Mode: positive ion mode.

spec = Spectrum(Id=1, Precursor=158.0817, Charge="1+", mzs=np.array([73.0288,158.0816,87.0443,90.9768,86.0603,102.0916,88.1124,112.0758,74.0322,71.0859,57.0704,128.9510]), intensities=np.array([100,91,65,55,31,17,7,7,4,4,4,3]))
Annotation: Best ion formula, uncertain: C7H12NO3+. It comes off at 275 s.
Peaks:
- 71.0859: C5H11+ (C2HNO3 lost)
- 73.0288: C3H5O2+ (C4H7NO lost)
- 86.0603: C4H8NO+ (C3H4O2 lost)
- 87.0443: C4H7O2+ (C3H5NO lost)
- 102.0916: C5H12NO+ (C2O2 lost)
- 112.0758: C6H10NO+ (CH2O2 lost)
- 158.0816: precursor

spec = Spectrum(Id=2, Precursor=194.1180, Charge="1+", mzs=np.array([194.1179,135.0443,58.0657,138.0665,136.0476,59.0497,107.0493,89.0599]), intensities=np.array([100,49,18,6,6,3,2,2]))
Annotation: Tentatively (4-carboxyphenyl)methyl-trimethylazanium, C[N+](C)(C)Cc1ccc(C(=O)O)cc1 or a related isomer (C11H16NO2, [M]+). It comes off at 270 s.
Peaks:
- 58.0657: C3H8N+
- 59.0497: C3H7O+
- 107.0493: C7H7O+ (C4H9NO lost)
- 135.0443: C8H7O2+ (C3H9N lost)
- 194.1179: precursor
Chance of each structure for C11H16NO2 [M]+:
- 0.39 (4-carboxyphenyl)methyl-trimethylazanium, C[N+](C)(C)Cc1ccc(C(=O)O)cc1
- 0.06 (3-carboxyphenyl)methyl-trimethylazanium, C[N+](C)(C)Cc1cccc(C(=O)O)c1
- 0.55 other

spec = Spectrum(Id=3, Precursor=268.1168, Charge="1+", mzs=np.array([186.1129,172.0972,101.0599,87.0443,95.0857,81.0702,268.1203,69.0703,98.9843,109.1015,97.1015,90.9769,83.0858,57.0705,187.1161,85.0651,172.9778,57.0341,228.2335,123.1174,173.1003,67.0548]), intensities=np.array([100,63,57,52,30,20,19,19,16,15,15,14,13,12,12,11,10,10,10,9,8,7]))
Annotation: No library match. Candidate ion formulas, none certain: C13H18NO5+ (78% of fragment height). By mass alone: 123.1174 C9H15+, 109.1015 C8H13+, 97.1015 C7H13+, 95.0857 C7H11+, 87.0443 C4H7O2+, 83.0858 C6H11+, 81.0702 C6H9+, 69.0703 C5H9+, 67.0548 C5H7+, 57.0705 C4H9+, 57.0341 C3H5O+. It comes off at 276 s.

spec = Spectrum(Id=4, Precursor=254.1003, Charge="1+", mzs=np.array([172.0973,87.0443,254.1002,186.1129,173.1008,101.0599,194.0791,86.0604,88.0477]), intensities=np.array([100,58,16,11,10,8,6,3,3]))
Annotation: Tentatively 2-[acetyl(2-acetyloxyethyl)amino]ethyl acetate, CC(=O)OCCN(CCOC(C)=O)C(C)=O (C10H17NO5, [M+Na]+). Class: Carboxylic acids and derivatives. It comes off at 282 s.
Peaks:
- 87.0443: C4H7O2+
- 101.0599: C5H9O2+
- 172.0973: C8H14NO3+ (C2H3NaO2 lost)
- 186.1129: C9H16NO3+ (CHNaO2 lost)
- 194.0791: C8H13NNaO3+ (C2H4O2 lost)
- 254.1002: precursor
Chance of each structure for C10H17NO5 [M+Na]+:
- 0.65 2-[acetyl(2-acetyloxyethyl)amino]ethyl acetate, CC(=O)OCCN(CCOC(C)=O)C(C)=O
- 0.35 other

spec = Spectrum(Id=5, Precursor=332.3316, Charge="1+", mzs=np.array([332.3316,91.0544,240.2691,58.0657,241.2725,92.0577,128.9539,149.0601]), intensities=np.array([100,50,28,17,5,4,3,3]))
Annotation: Tentatively Benzyl-dimethyl-tetradecylammonium, CCCCCCCCCCCCCC[N+](C)(C)Cc1ccccc1 or a related isomer (C23H42N, [M]+). It comes off at 270 s.
Peaks:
- 58.0657: C3H8N+
- 91.0544: C7H7+
- 240.2691: C16H34N+ (C7H8 lost)
- 332.3316: precursor
Chance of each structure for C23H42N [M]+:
- 0.66 Benzyl-dimethyl-tetradecylammonium, CCCCCCCCCCCCCC[N+](C)(C)Cc1ccccc1
- 0.34 other

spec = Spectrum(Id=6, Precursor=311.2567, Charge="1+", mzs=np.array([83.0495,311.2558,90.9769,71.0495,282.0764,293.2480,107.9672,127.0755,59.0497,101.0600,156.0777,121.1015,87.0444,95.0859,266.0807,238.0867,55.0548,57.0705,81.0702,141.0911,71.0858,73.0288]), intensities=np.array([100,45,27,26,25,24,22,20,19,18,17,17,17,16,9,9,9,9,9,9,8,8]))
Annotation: Best ion formula, uncertain: C19H35O3+. A better scan would help confirm this. It comes off at 272 s.
Peaks:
- 55.0548: C4H7+
- 57.0705: C4H9+
- 59.0497: C3H7O+
- 71.0495: C4H7O+
- 71.0858: C5H11+
- 73.0288: C3H5O2+
- 81.0702: C6H9+
- 83.0495: C5H7O+
- 87.0444: C4H7O2+
- 95.0859: C7H11+
- 101.0600: C5H9O2+
- 121.1015: C9H13+
- 127.0755: C7H11O2+
- 141.0911: C8H13O2+
- 293.2480: C19H33O2+ (H2O lost)
- 311.2558: precursor

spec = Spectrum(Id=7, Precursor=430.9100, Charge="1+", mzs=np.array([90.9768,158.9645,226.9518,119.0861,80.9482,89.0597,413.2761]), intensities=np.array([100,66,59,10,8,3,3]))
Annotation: Reads as inorganic or metal-containing ion. It comes off at 271 s.

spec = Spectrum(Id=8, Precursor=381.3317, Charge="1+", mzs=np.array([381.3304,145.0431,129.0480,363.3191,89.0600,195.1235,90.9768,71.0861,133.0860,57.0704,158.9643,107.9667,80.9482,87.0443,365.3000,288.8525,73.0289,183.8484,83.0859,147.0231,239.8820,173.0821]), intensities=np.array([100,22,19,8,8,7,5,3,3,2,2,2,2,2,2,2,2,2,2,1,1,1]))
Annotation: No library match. No formula scored well. By mass alone: 89.0600 C4H9O2+, 87.0443 C4H7O2+, 83.0859 C6H11+, 73.0289 C3H5O2+, 71.0861 C5H11+, 57.0704 C4H9+. Possible markers: 89.0600 (polyethylene glycol unit). It comes off at 271 s.

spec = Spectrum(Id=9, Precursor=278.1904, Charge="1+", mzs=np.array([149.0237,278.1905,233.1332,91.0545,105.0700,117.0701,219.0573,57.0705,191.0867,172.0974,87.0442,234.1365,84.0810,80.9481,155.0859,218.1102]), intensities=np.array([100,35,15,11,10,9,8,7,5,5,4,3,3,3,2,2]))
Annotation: Composition C20H24N+; not identified further. Much of the strong signal is not assigned to this ion. It comes off at 281 s.

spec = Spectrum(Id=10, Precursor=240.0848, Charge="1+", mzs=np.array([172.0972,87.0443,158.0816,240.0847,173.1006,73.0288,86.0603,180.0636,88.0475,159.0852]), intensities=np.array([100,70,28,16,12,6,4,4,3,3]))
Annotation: Ion C9H15NNaO5+, likely [M+Na]+ of C9H15NO5; structure open. Another ion of the same compound would help confirm this. It comes off at 273 s.
Peaks:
- 73.0288: C3H5O2+
- 86.0603: C4H8NO+
- 87.0443: C4H7O2+
- 158.0816: C7H12NO3+ (C2H3NaO2 lost)
- 172.0972: C8H14NO3+ (CHNaO2 lost)
- 240.0847: precursor

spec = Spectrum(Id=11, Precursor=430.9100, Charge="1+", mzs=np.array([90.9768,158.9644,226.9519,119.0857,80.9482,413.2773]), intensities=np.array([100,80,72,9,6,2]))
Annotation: Reads as inorganic or metal-containing ion. It comes off at 283 s.

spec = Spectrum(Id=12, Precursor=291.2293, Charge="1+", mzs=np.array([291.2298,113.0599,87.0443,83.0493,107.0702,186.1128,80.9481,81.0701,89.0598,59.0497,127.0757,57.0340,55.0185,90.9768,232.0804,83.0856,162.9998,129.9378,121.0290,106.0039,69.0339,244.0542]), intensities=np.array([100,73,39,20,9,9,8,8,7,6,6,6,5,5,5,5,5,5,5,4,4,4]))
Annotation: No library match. No formula scored well. By mass alone: 107.0702 C4H11O3+, 89.0598 C4H9O2+, 87.0443 C4H7O2+, 83.0856 C6H11+, 81.0701 C6H9+, 69.0339 C4H5O+, 59.0497 C3H7O+, 57.0340 C3H5O+, 55.0185 C3H3O+. It comes off at 280 s.

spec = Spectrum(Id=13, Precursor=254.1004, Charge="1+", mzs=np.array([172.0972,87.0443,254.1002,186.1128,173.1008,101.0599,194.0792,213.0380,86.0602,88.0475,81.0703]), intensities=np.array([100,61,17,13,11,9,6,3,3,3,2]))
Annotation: Tentatively 2-[acetyl(2-acetyloxyethyl)amino]ethyl acetate, CC(=O)OCCN(CCOC(C)=O)C(C)=O (C10H17NO5, [M+Na]+). Class: Carboxylic acids and derivatives. It comes off at 271 s.
Peaks:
- 87.0443: C4H7O2+
- 101.0599: C5H9O2+
- 172.0972: C8H14NO3+ (C2H3NaO2 lost)
- 186.1128: C9H16NO3+ (CHNaO2 lost)
- 194.0792: C8H13NNaO3+ (C2H4O2 lost)
- 254.1002: precursor
Chance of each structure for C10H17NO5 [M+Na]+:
- 0.65 2-[acetyl(2-acetyloxyethyl)amino]ethyl acetate, CC(=O)OCCN(CCOC(C)=O)C(C)=O
- 0.35 other

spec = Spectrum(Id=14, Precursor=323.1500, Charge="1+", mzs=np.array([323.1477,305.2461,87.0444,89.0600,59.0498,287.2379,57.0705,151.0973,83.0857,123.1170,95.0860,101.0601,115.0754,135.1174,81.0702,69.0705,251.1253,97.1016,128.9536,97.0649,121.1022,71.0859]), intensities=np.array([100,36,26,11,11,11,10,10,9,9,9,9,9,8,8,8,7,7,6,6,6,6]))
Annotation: Best ion formula, uncertain: C17H23O6+. May be an in-source fragment. It comes off at 272 s.
Peaks:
- 57.0705: C4H9+
- 59.0498: C3H7O+
- 69.0705: C5H9+
- 71.0859: C5H11+
- 81.0702: C6H9+
- 83.0857: C6H11+
- 87.0444: C4H7O2+
- 89.0600: C4H9O2+
- 95.0860: C7H11+
- 97.0649: C6H9O+
- 97.1016: C7H13+
- 101.0601: C5H9O2+
- 115.0754: C6H11O2+
- 121.1022: C9H13+
- 123.1170: C9H15+
- 135.1174: C10H15+
- 151.0973: C6H15O4+
- 323.1477: precursor

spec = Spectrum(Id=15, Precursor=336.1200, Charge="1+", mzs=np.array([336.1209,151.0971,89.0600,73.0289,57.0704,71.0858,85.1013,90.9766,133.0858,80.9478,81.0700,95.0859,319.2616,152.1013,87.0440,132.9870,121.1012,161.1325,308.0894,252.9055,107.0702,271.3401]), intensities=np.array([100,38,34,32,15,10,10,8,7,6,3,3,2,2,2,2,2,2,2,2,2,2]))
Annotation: Best ion formula, uncertain: C18H19NNaO4+. It comes off at 275 s.
Peaks:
- 57.0704: C4H9+
- 71.0858: C5H11+
- 73.0289: C3H5O2+
- 81.0700: C6H9+
- 85.1013: C6H13+
- 87.0440: C4H7O2+
- 95.0859: C7H11+
- 107.0702: C4H11O3+
- 121.1012: C9H13+
- 161.1325: C12H17+
- 308.0894: C16H15NNaO4+ (C2H4 lost)
- 336.1209: precursor

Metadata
Organism or sample type: Homo sapiens
Instrument: Q Exactive
Sample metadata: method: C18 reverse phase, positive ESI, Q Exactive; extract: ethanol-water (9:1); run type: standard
